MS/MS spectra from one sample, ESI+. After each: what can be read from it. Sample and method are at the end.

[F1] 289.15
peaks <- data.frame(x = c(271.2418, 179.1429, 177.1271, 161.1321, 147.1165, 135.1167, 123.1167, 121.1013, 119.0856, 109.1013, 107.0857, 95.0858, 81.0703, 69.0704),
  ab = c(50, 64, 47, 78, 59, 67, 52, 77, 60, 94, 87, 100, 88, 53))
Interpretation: Fragments with one fitting formula: 81.0703 C6H9+, 69.0704 C5H9+. Eluted at 5.6 min.

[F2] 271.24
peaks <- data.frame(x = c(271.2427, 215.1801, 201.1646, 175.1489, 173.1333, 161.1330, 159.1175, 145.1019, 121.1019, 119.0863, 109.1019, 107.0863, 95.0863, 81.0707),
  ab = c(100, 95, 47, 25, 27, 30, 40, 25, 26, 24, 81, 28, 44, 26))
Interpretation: Fragments with one fitting formula: 109.1019 C8H13+, 107.0863 C8H11+, 95.0863 C7H11+, 81.0707 C6H9+. Eluted at 5.6 min.

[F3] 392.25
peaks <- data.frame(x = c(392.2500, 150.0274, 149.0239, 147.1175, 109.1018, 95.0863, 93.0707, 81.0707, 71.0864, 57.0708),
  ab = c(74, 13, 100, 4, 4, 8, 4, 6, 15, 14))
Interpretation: Fragments with one fitting formula: 95.0863 C7H11+, 81.0707 C6H9+, 71.0864 C5H11+. Eluted at 5.6 min.

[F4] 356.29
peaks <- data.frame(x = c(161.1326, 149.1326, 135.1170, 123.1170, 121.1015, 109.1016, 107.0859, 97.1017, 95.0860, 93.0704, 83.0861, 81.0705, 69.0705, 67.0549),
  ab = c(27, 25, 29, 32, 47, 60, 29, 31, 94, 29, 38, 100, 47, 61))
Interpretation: Fragments with one fitting formula: 149.1326 C11H17+, 109.1016 C8H13+, 107.0859 C8H11+, 97.1017 C7H13+, 95.0860 C7H11+, 93.0704 C7H9+, 83.0861 C6H11+, 81.0705 C6H9+, 69.0705 C5H9+, 67.0549 C5H7+. Eluted at 5.6 min.

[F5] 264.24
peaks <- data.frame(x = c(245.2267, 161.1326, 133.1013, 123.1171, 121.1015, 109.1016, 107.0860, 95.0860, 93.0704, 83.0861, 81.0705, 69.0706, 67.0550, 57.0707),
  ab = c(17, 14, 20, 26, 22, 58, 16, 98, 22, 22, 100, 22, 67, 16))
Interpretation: The ion is C18H31O+. What was isolated is the M+1 isotope of that ion. Eluted at 5.6 min.

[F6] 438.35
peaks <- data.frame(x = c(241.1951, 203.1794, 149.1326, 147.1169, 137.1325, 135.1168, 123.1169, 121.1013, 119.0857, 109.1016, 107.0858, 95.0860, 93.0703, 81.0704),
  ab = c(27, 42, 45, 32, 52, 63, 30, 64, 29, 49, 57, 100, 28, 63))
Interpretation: Fragments with one fitting formula: 149.1326 C11H17+, 137.1325 C10H17+, 119.0857 C9H11+, 109.1016 C8H13+, 107.0858 C8H11+, 95.0860 C7H11+, 93.0703 C7H9+, 81.0704 C6H9+. Eluted at 5.6 min.

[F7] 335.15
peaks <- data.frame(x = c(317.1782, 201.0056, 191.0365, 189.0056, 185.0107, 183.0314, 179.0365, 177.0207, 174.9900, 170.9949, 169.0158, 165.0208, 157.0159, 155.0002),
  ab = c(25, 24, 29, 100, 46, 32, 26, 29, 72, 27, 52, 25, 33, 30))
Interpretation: Reads as nickel adduct ion (NiC16H27N3O+). Eluted at 5.7 min.

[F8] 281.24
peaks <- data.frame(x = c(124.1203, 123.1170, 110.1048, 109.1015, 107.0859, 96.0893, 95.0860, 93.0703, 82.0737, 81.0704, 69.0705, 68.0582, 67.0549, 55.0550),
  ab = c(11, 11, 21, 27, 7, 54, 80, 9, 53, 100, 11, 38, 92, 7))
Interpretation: Fragments with one fitting formula: 81.0704 C6H9+, 69.0705 C5H9+, 67.0549 C5H7+, 55.0550 C4H7+. Eluted at 5.7 min.

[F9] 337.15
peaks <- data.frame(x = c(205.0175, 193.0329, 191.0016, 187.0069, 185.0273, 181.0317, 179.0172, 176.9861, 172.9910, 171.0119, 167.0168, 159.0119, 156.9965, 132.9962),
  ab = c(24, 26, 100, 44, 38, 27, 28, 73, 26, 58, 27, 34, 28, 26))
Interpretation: Unassigned. Eluted at 5.7 min.

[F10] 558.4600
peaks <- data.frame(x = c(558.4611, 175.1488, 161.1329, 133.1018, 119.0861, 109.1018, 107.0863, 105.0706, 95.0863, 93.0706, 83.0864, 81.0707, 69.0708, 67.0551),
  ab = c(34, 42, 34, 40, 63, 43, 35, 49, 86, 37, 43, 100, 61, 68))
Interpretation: The ion is C36H61O4+. What was isolated is the M+1 isotope of that ion. Eluted at 5.7 min.

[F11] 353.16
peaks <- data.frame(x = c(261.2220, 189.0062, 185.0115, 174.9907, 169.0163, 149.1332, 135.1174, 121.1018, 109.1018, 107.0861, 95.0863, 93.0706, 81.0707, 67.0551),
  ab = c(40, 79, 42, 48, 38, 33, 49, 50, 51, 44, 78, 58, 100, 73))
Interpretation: Fragments with one fitting formula: 149.1332 C11H17+, 109.1018 C8H13+, 107.0861 C8H11+, 95.0863 C7H11+, 93.0706 C7H9+, 81.0707 C6H9+, 67.0551 C5H7+. Eluted at 5.7 min.

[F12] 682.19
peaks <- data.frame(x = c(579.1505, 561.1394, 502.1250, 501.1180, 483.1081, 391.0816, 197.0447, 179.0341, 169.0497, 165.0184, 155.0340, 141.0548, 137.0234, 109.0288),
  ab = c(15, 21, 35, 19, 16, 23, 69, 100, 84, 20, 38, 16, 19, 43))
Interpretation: Fragments with one fitting formula: 141.0548 C7H9O3+, 109.0288 C6H5O2+. Eluted at 5.7 min.

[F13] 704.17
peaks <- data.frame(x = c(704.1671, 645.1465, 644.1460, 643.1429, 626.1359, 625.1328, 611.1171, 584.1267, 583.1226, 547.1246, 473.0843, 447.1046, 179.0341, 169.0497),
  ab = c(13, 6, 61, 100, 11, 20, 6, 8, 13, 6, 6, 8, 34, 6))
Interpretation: Ion C34H32NaO15+, likely [M+Na]+ of C34H32O15; structure open. What was isolated is the M+1 isotope of that ion. Eluted at 5.7 min.

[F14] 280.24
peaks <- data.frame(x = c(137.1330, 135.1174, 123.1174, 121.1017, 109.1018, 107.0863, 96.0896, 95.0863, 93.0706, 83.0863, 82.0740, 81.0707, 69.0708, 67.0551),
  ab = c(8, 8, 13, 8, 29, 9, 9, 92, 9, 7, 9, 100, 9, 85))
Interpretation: Fragments with one fitting formula: 137.1330 C10H17+, 109.1018 C8H13+, 107.0863 C8H11+, 95.0863 C7H11+, 93.0706 C7H9+, 83.0863 C6H11+, 81.0707 C6H9+, 69.0708 C5H9+, 67.0551 C5H7+. Eluted at 5.7 min.

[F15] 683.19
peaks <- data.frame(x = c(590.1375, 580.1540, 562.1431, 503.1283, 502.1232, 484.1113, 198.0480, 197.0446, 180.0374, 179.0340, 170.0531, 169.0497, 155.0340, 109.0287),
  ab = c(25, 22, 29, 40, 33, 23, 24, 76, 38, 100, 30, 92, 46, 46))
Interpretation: Tentative composition C34H33O15+. What was isolated is the M+2 isotope of that ion. Eluted at 5.7 min.

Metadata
Organism or sample type: Euphorbiaceae
Mass spectrometer: Q-Exactive Plus
Preparation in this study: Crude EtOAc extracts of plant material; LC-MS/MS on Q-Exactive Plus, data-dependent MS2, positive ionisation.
Extract: ethyl acetate
Setting: New Caledonia
Material: plant crude extract
Method: Q-Exactive Plus, ddMS2, positive mode
Study: New Caledonian Euphorbiaceae part2
